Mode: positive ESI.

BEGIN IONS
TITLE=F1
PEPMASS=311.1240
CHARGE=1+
86.0966 43 C5H12N+
111.0442 32 C6H7O2+
204.1016 37 C12H14NO2+
209.1174 155 C12H17O3+
231.1131 44 C13H15N2O2+ loss of CH4O4
237.1114 118
247.1075 81 C13H15N2O3+ loss of CH2O2 + H2O
248.0919 64 C13H14NO4+ loss of CH5NO2
249.1241 55 C13H17N2O3+ loss of CH2O3
251.1034 38 C12H15N2O4+ loss of C2H4O2
265.1188 101 C13H17N2O4+ loss of CH2O2
265.1503 53
266.1026 36 C13H16NO5+ loss of CH3NO
267.1341 39 C13H19N2O4+ loss of CO2
275.1026 116 C14H15N2O4+ loss of 2 H2O
276.0856 52
293.0800 37
293.1139 407 C14H17N2O5+ loss of H2O
293.1493 56
294.0981 136 C14H16NO6+ loss of NH3
294.1398 32
311.1251 999 C14H19N2O6+ (precursor)
END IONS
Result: [M+H]+ of C14H18N2O6; a weak lead is NC(=O)CCC(NC(Cc1ccc(O)cc1)C(=O)O)C(=O)O or something close to it. Likely class: Carboxylic acids and derivatives. (p = 0.52). Eluted at 60 s.

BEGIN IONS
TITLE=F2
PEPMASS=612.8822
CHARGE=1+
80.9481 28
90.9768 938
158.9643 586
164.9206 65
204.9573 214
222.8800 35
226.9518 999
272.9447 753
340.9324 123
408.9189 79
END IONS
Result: Likely inorganic or metal-containing ion. (p = 0.80). Eluted at 37 s.

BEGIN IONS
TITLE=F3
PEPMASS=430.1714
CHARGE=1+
213.0912 247 C14H13O2+
241.0861 224
257.1174 211 C16H17O3+
259.0968 205
285.0754 230 C16H13O5+
285.1123 314 C17H17O4+
287.0912 215 C16H15O5+
303.0867 350 C16H15O6+
313.1075 353 C18H17O5+
321.0976 330 C16H17O7+
331.0815 398 C17H15O7+ loss of C2H13NO3
331.1186 472 C18H19O6+ loss of CH9NO4
349.0923 750 C17H17O8+ loss of C2H11NO2
349.1294 417 C18H21O7+ loss of CH7NO3
359.1140 433 C19H19O7+ loss of H9NO3
367.1008 399
367.1411 220
377.0863 677
377.1246 627 C19H21O8+ loss of 2 H2O + NH3
395.0916 999
395.1363 501
413.0995 385
END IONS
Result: Ion C19H28NO10+, likely [M+NH4]+ of C19H24O10; structure open. (p = 0.96). Eluted at 46 s.

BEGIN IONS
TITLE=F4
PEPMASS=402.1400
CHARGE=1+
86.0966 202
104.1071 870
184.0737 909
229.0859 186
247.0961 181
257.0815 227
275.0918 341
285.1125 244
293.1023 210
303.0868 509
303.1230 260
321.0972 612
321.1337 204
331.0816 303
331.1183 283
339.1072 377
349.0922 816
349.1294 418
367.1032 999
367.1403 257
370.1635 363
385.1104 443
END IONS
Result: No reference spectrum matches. Ranked ion formulas (unconfirmed): C17H24NO10+ (score 0.70, explains 69%). Assuming C17H24NO10+: fragment formulas: 367.1032 C17H19O9+, 349.0922 C17H17O8+, 339.1072 C16H19O8+, 331.0816 C17H15O7+, 321.0972 C16H17O7+, 303.0868 C16H15O6+, 293.1023 C15H17O6+, 275.0918 C15H15O5+, 257.0815 C15H13O4+, 247.0961 C14H15O4+, 229.0859 C14H13O3+. Neutral losses: H2O + NH3 to 367.1032. Eluted at 45 s.

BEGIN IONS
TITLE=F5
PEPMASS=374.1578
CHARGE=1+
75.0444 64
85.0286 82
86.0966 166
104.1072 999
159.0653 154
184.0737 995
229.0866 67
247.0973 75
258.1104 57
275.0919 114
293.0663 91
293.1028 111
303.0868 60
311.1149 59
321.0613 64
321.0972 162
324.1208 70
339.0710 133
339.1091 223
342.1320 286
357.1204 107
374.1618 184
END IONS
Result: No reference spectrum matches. Ranked ion formulas (unconfirmed): C15H29KNO7+ (score 0.08, explains 85%). Neutral losses: CH4O to 342.1320. Fragments with one fitting formula: 159.0653 C7H11O4+, 104.1072 C5H14NO+, 86.0966 C5H12N+, 85.0286 C4H5O2+, 75.0444 C3H7O2+. Eluted at 73 s.

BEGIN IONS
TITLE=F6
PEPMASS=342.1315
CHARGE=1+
83.0493 41 C5H7O+
85.0286 120 C4H5O2+
86.0966 164 C5H12N+
97.0285 49 C5H5O2+
99.0443 38
104.1071 999 C5H14NO+
111.0443 35
124.9999 58 C2H6O4P+
127.0392 51 C6H7O3+
129.0551 49 C6H9O3+
140.1070 123 C8H14NO+
142.0863 59 C7H12NO2+
145.0494 45 C6H9O4+
159.0654 44 C7H11O4+
184.0735 950 C5H15NO4P+
306.0988 42
307.0838 38
324.1143 83
324.1788 51
325.0985 63
325.1398 39
342.1302 221 C12H25NO8P+ (precursor)
END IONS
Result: Ion C12H25NO8P+, likely [M+H]+ of C12H24NO8P; structure open. Likely class: Glycerophospholipids. (p = 0.88). Eluted at 55 s.
Structure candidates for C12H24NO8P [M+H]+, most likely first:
  CC(=O)OCC(COP(=O)([O-])OCC[N+](C)(C)C)OC(C)=O 11%
  not listed 89%

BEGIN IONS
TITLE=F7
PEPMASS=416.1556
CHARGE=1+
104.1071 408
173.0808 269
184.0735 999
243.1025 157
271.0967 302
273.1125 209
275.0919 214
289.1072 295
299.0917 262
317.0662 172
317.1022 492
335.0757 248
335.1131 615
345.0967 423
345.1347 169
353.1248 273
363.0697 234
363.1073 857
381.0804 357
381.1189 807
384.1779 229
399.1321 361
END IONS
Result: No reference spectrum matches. Ranked ion formulas (unconfirmed): C18H26NO10+ (score 0.87, explains 78%). Assuming C18H26NO10+: fragment formulas: 381.1189 C18H21O9+, 363.1073 C18H19O8+, 345.0967 C18H17O7+, 335.1131 C17H19O7+, 335.0757 C16H15O8+, 317.1022 C17H17O6+, 317.0662 C16H13O7+, 299.0917 C17H15O5+, 289.1072 C16H17O5+, 275.0919 C15H15O5+, 273.1125 C16H17O4+, 271.0967 C16H15O4+, 243.1025 C15H15O3+, 173.0808 C8H13O4+. Neutral losses: H2O + NH3 to 381.1189. Eluted at 44 s.

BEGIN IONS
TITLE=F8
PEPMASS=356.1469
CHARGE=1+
85.0286 47 C4H5O2+
86.0966 180 C5H12N+
99.0442 43 C5H7O2+
104.1071 999 C5H14NO+
125.0000 64 C2H6O4P+
159.0655 62 C7H11O4+
173.0811 45 C8H13O4+
176.1071 83 C11H14NO+
184.0735 922 C5H15NO4P+
321.1021 22
338.1338 63
339.1155 29
356.1486 312 C13H27NO8P+ (precursor)
END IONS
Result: Tentatively the lipid LPC 5:1;O (C13H26NO8P, [M+H]+). (p = 0.58). Eluted at 55 s.

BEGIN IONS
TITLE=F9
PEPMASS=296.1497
84.0811 35 C5H10N+
124.0757 60 C7H10NO+
124.1124 41 C8H14N+
144.0657 38 C6H10NO3+
149.0964 35 C10H13O+
178.0864 41 C10H12NO2+
180.1022 41 C10H14NO2+
192.1018 41 C11H14NO2+
204.0866 33 C8H14NO5+ loss of C7H8
208.1334 38 C12H18NO2+ loss of C3H4O3
232.0956 41
234.1120 38 C13H16NO3+ loss of C2H6O2
236.1641 62
238.1077 32 C12H16NO4+ loss of C3H6O
250.1445 60 C14H20NO3+ loss of CH2O2
260.0918 42
278.1035 80
278.1410 103
278.1760 141
279.0990 42
279.1347 56
296.1515 999 C15H22NO5+ (precursor)
END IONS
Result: Ion formula probably C15H22NO5+. (p = 0.56). Eluted at 41 s.

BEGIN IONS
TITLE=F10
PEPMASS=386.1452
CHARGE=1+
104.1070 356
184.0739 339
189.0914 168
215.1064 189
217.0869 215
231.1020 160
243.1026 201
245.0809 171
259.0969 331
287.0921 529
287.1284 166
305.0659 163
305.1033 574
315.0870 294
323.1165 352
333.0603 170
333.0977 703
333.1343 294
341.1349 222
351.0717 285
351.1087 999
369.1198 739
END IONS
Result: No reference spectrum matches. No confident formula. Neutral losses: NH3 to 369.1198, H2O + NH3 to 351.1087. Fragments with one fitting formula: 104.1070 C5H14NO+. Eluted at 46 s.

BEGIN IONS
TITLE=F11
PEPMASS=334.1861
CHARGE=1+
99.0443 95 C5H7O2+
100.1119 47 C6H14N+
160.0970 999 C7H14NO3+
176.1436 43 C12H18N+
207.0649 39
235.0605 50
235.0961 57 C13H15O4+ loss of C2H13NO3
253.0711 72
253.1070 41 C13H17O5+ loss of C2H11NO2
263.0916 43
271.0813 40
271.1297 37
281.0663 63
281.1022 104
288.1322 37
299.0748 101
299.1096 91
302.1229 75
316.1247 54
316.1601 54
317.0822 41
317.1154 67
END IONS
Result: Ion formula probably C15H28NO7+. (p = 0.56). Eluted at 77 s.

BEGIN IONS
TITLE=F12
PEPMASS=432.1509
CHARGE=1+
243.1024 278 C15H15O3+
245.0810 235
259.0975 255 C15H15O4+
263.0923 226 C14H15O5+
287.0918 420 C16H15O5+
289.1074 207 C16H17O5+
305.1028 433 C16H17O6+
315.0869 410 C17H15O6+
315.1227 297
323.1134 213 C16H19O7+
333.0974 751 C17H17O7+ loss of CH9NO4
333.1341 299
337.0924 291 C16H17O8+ loss of C2H9NO3
351.0703 249
351.1079 877 C17H19O8+ loss of CH7NO3
361.0916 599 C18H17O8+ loss of H9NO3
361.1301 358
369.1185 332 C17H21O9+ loss of CH5NO2
379.1027 999 C18H19O9+ loss of 2 H2O + NH3
379.1408 399
397.1135 967 C18H21O10+ loss of H2O + NH3
415.1231 396 C18H23O11+ loss of NH3
END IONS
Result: Ion C18H26NO11+, likely [M+NH4]+ of C18H22O11; structure open. (p = 0.90). Eluted at 45 s.

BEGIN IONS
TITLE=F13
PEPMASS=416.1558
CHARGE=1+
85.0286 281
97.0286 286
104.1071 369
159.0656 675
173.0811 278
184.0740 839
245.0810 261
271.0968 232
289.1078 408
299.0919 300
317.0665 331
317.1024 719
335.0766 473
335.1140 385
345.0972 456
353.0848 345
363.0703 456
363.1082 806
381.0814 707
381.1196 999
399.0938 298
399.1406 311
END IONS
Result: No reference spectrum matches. No confident formula. Neutral losses: H2O + NH3 to 381.1196. Fragments with one fitting formula: 173.0811 C8H13O4+, 159.0656 C7H11O4+, 104.1071 C5H14NO+, 97.0286 C5H5O2+, 85.0286 C4H5O2+. Eluted at 67 s.

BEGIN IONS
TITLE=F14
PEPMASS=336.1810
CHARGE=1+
86.0965 10 C5H12N+
96.0808 13 C6H10N+
104.1071 123 C5H14NO+
122.0714 10
132.1021 35 C6H14NO2+
164.1437 11 C11H18N+
171.0433 9 C11H7O2+
176.0919 14 C7H14NO4+
180.1020 15 C10H14NO2+
208.1330 16 C12H18NO2+
236.1499 9 C10H22NO5+
276.1600 10 C16H22NO3+ loss of C2H4O2
290.1415 11
290.1756 10 C17H24NO3+ loss of CH2O2
291.1354 9
292.1620 15
301.1199 9
318.0994 15
318.1406 37
318.1724 32
319.1299 28
336.1801 999 C18H26NO5+ (precursor)
END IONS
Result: Ion formula probably C18H26NO5+. (p = 0.79). Eluted at 40 s.

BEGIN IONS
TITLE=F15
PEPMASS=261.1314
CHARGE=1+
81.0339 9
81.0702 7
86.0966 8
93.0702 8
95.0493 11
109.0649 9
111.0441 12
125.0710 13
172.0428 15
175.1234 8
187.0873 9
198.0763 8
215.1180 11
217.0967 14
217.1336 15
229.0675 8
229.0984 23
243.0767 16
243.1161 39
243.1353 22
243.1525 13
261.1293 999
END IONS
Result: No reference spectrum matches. No confident formula. Fragments with one fitting formula: 125.0710 C6H9N2O+, 111.0441 C6H7O2+, 109.0649 C7H9O+, 95.0493 C6H7O+, 93.0702 C7H9+, 86.0966 C5H12N+, 81.0702 C6H9+, 81.0339 C5H5O+. Eluted at 43 s.

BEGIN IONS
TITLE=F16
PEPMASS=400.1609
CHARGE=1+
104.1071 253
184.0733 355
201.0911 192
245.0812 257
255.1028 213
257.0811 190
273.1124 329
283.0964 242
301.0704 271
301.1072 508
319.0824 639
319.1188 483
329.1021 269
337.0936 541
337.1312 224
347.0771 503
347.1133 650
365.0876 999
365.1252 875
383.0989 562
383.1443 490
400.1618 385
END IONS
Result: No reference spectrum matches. No confident formula. Fragments with one fitting formula: 104.1071 C5H14NO+. Eluted at 48 s.

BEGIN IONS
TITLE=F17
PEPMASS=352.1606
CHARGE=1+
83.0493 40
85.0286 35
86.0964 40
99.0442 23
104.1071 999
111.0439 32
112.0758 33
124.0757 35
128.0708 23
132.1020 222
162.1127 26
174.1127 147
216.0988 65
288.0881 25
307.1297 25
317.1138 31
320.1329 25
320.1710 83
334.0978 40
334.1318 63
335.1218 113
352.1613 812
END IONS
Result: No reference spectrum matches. Ranked ion formulas (unconfirmed): C14H26NO9+ (score 0.77, explains 79%). Assuming C14H26NO9+: main product ions: 174.1127 C8H16NO3+, 83.0493 C5H7O+. Eluted at 56 s.

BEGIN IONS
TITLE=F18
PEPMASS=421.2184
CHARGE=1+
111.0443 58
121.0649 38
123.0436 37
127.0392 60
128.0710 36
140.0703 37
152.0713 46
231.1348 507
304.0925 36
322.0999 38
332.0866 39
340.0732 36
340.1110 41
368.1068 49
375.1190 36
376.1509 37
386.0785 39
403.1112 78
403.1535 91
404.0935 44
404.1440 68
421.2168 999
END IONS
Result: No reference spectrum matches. No confident formula. Fragments with one fitting formula: 140.0703 C7H10NO2+, 128.0710 C6H10NO2+, 127.0392 C6H7O3+, 121.0649 C8H9O+, 111.0443 C6H7O2+. Eluted at 63 s.

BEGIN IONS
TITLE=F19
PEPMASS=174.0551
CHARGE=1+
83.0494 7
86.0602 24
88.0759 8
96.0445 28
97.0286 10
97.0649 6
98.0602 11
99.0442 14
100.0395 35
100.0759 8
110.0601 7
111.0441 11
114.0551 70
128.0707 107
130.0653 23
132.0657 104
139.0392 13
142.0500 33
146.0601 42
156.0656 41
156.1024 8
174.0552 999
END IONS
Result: Ion C10H8NO2+, likely [M+H]+ of C10H7NO2; structure open. Eluted at 61 s.

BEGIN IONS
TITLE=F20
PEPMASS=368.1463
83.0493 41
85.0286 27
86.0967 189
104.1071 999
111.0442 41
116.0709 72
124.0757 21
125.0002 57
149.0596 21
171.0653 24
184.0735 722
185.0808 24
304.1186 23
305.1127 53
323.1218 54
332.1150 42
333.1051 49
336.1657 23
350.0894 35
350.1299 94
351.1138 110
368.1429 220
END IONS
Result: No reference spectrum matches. No confident formula. Fragments with one fitting formula: 116.0709 C5H10NO2+, 104.1071 C5H14NO+, 86.0967 C5H12N+. Eluted at 82 s.

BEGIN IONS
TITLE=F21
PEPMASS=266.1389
111.0444 13 C6H7O2+
167.0821 18
178.0860 16 C10H12NO2+ loss of C4H8O2
180.1022 15 C10H14NO2+ loss of C4H6O2
194.1181 16 C11H16NO2+ loss of C3H4O2
202.1230 20 C13H16NO+ loss of CH2O2 + H2O
204.1020 20 C12H14NO2+ loss of C2H6O2
206.1174 34 C12H16NO2+ loss of C2H4O2
207.0765 22
220.0956 28
220.1336 24 C13H18NO2+ loss of CH2O2
221.0923 19
222.1494 16 C13H20NO2+ loss of CO2
230.0815 14
238.1076 17 C12H16NO4+ loss of C2H4
248.0886 54
248.1076 16
248.1307 52
248.1661 16
249.0881 15
249.1239 25
266.1395 999 C14H20NO4+ (precursor)
END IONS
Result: Ion formula probably C14H20NO4+. This scan alone may not settle the call. (p = 0.79). Eluted at 68 s.

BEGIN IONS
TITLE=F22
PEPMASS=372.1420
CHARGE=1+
85.0285 24
86.0966 180 C5H12N+
87.0443 28
99.0443 21
104.1071 999 C5H14NO+
115.0391 37
125.0000 76 C2H6O4P+
171.0653 21
175.0603 56 C7H11O5+
184.0735 896 C5H15NO4P+
189.0759 26
291.0860 23
319.0807 24
337.0927 49
354.1304 72
355.1056 35
372.1409 279 C13H27NO9P+ (precursor)
END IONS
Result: Ion C13H27NO9P+, likely [M+H]+ of C13H26NO9P; structure open. Likely class: Glycerophospholipids. (p = 0.96). Eluted at 57 s.

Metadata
Source given for the study: Ocean Environmental Samples
MS platform: Q Exactive
Study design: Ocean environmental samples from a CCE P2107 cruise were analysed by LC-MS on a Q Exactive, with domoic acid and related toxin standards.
Sample: method: Q Exactive; setting: ocean, CCE P2107 cruise
Project: 220420 CCEP2107JA EnvMetabOrbi
